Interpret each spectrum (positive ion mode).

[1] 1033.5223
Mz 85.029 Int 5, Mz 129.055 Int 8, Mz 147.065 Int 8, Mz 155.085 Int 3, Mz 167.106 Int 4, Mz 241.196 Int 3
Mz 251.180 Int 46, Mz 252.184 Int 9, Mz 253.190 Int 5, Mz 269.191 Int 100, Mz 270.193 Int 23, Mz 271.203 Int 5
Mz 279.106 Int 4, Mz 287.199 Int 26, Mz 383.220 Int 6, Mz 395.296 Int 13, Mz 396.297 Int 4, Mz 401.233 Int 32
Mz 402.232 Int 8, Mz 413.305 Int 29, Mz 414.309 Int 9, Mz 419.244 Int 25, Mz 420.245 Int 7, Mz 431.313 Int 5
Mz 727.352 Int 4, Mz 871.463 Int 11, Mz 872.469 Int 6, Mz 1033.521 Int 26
Small ions: 129.055 C6H9O3+, 85.029 C4H5O2+. Formula: undetermined. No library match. Elutes at 4.1 min.

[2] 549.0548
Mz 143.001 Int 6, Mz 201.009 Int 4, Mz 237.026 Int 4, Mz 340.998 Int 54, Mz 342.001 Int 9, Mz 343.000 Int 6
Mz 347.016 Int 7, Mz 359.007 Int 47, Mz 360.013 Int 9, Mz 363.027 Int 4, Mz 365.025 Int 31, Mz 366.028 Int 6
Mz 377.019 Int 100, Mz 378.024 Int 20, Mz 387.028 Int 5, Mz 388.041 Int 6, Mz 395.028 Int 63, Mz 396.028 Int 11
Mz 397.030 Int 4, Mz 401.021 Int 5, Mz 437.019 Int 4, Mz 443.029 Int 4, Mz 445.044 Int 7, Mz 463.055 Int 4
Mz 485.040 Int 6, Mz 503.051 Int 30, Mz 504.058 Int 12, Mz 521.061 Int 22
Mass differences fit CO to 521.061, CH2O2 to 503.051. Formula: undetermined. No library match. Elutes at 4.2 min.

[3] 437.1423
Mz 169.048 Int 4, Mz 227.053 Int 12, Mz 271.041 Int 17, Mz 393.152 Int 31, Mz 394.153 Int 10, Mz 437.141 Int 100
[M+Na]+ of C19H26O10; a weak lead is Cc1cc(OC2OC(COC(=O)CC(=O)O)C(O)C(O)C2O)c(C(C)C)cc1O or something close to it. Confidence 0.53. Elutes at 4.5 min.
Peak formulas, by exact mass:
- 169.048 C6H10NaO4+
- 227.053 C8H12NaO6+
- 393.152 C18H26NaO8+ loss of CO2
- 437.141 precursor
Chance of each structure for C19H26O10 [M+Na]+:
- CCCCOc1ccc(OC2OC(COC(=O)CC(=O)O)C(O)C(O)C2O)cc1 (in silico) (0.09)
- Cc1cc(OC2OC(COC(=O)CC(=O)O)C(O)C(O)C2O)c(C(C)C)cc1O (0.05)
- none of these (0.86)

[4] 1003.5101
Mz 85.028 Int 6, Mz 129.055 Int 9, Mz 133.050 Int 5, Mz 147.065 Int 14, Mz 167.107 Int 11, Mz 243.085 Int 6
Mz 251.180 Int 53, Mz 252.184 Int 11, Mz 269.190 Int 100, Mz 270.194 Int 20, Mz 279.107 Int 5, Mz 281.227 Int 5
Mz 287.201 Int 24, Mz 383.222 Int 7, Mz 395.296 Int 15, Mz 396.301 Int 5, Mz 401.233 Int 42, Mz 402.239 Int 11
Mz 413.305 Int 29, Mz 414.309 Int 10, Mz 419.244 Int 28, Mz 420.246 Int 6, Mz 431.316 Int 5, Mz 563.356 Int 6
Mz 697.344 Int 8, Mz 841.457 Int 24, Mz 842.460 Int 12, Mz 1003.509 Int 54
Mass differences fit C6H10O5 to 841.457. Small ions: 167.107 C10H15O2+, 147.065 C6H11O4+, 133.050 C5H9O4+, 129.055 C6H9O3+, 85.028 C4H5O2+. Formula: undetermined. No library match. Elutes at 4.2 min.

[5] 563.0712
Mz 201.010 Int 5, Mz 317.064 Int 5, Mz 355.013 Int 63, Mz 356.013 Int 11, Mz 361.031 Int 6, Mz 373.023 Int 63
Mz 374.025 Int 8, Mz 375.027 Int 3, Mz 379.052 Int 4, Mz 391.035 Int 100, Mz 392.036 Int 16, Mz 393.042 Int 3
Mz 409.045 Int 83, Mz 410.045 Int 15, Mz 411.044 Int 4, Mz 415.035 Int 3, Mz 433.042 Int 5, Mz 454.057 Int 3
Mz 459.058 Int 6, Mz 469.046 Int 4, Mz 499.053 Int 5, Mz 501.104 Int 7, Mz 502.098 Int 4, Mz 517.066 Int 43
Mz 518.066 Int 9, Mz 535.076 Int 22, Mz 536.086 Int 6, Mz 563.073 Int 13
Mass differences fit CO to 535.076, CH2O2 to 517.066. Formula: undetermined. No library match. Elutes at 4.4 min.

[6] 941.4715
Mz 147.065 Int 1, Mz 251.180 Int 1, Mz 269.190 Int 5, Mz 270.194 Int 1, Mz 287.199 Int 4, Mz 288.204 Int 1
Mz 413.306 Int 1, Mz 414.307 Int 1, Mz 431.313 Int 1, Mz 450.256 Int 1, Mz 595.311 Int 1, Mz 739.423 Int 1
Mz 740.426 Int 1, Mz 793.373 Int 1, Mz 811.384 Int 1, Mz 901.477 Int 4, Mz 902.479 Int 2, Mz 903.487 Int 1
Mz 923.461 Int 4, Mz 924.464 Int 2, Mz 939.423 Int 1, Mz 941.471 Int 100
Likely formula C45H74O19 ([M+Na]+, ion C45H74NaO19+). Likely class: Steroids and steroid derivatives. Confidence 0.76. Elutes at 4.3 min.
Peak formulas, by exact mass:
- 147.065 C6H11O4+
- 251.180 C19H23+
- 269.190 C19H25O+
- 287.199 C17H28NaO2+
- 413.306 C27H41O3+
- 431.313 C25H44NaO4+
- 450.256 C32H34O2+•
- 739.423 C37H64NaO13+
- 923.461 C45H72NaO18+ loss of H2O
- 941.471 precursor
Chance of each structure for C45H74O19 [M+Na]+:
- CC(CCC1(O)OC2CC3C4CC=C5CC(O)CC(OC6OC(CO)C(O)C(O)C6OC6OC(C)C(O)C(O)C6O)C5(C)C4CCC3(C)C2C1C)COC1OC(CO)C(O)C(O)C1O (0.18)
- CC(CCC1(O)OC2CC3(O)C4CC=C5CC(OC6OC(CO)C(O)C(O)C6OC6OC(C)C(O)C(O)C6O)CCC5(C)C4CCC3(C)C2C1C)COC1OC(CO)C(O)C(O)C1O (0.06)
- CC(CCC1(O)OC2CC3C4CC=C5CC(OC6OC(CO)C(OC7OC(C)C(O)C(O)C7O)C(O)C6O)CC(O)C5(C)C4CCC3(C)C2C1C)COC1OC(CO)C(O)C(O)C1O (0.04)
- CC(CCC1(O)OC2CC3C4CC=C5CC(O)CC(OC6OC(CO)C(O)C(O)C6O)C5(C)C4CCC3(C)C2C1C)COC1OC(CO)C(O)C(O)C1OC1OC(C)C(O)C(O)C1O (0.04)
- none of these (0.68)

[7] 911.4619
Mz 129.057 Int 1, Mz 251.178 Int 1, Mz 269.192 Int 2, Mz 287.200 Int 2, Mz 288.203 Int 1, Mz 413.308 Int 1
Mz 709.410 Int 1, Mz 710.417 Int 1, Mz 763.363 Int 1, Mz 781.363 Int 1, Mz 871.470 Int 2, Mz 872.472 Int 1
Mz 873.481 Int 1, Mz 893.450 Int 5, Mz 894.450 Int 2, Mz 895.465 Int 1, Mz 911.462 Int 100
Tentative composition C44H72NaO18+. Elutes at 4.4 min.

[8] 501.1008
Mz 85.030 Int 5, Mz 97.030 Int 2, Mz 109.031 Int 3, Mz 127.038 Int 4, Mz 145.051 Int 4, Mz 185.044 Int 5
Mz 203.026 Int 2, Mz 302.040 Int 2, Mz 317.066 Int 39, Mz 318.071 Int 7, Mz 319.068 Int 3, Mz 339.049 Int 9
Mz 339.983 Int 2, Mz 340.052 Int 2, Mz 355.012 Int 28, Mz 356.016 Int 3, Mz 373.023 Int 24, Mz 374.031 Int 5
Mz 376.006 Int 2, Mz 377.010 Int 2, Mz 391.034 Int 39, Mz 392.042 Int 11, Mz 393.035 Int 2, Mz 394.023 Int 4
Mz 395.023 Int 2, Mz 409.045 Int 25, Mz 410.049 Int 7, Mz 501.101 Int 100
Likely formula C22H22O12 ([M+Na]+, ion C22H22NaO12+). Elutes at 4.3 min.

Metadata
Source given for the study: food metagenome
Acquired on: maXis
Preparation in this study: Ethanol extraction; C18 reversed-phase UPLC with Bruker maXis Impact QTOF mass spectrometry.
Material: food
Method: C18 RP-UPLC, Bruker maXis Impact QTOF
Extract: ethanol
Dataset: ONR - Human Diet - QTOF
